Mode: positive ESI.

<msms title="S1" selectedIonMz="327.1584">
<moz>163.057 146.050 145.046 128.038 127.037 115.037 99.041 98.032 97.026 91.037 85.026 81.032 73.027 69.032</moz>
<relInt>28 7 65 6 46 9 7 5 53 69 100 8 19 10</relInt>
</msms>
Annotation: Unknown. Observed at 0.2 min.

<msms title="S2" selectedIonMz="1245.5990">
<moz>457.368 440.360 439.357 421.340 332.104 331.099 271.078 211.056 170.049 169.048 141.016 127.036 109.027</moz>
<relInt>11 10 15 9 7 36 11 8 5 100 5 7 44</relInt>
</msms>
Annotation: [M+H]+ of C60H92O27; a weak lead is Soyasaponin Ah, CC(=O)OCC1OC(OC2C(O)COC(OC3C(O)C(C)(C)CC4C5=CCC6C7(C)CCC(OC8OC(C(=O)O)C(O)C(O)C8OC8OCC(O)C(O)C8O)C(C)(CO)C7CCC6(C)C5(C)CCC43C)C2O)C(OC(C)=O)C(OC(C)=O)C1OC(C)=O or something close to it. Observed at 5.6 min.
Ranked candidates for C60H92O27 [M+H]+: Soyasaponin Ah, CC(=O)OCC1OC(OC2C(O)COC(OC3C(O)C(C)(C)CC4C5=CCC6C7(C)CCC(OC8OC(C(=O)O)C(O)C(O)C8OC8OCC(O)C(O)C8O)C(C)(CO)C7CCC6(C)C5(C)CCC43C)C2O)C(OC(C)=O)C(OC(C)=O)C1OC(C)=O, p=0.69; other, p=0.31
Fragment ions: 109.027 = C6H5O2+; 141.016 = C6H5O4+; 169.048 = C8H9O4+; 271.078 = C12H15O7+; 331.099 = C14H19O9+; 421.340 = C30H45O+; 439.357 = C30H47O2+; 457.368 = C30H49O3+

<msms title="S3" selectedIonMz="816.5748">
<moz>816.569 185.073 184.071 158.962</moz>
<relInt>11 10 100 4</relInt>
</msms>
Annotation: Tentative composition C44H83NO10P+. Observed at 8.7 min.
Fragment ions: 184.071 = C5H15NO4P+

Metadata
Source given for the study: food metagenome
Acquired on: maXis
This injection: material: peanut powder with amylase; method: C18 RP-UHPLC maXis positive; extract: ethanol
Title: Peanut powders and RUSF
Tags: food
Repository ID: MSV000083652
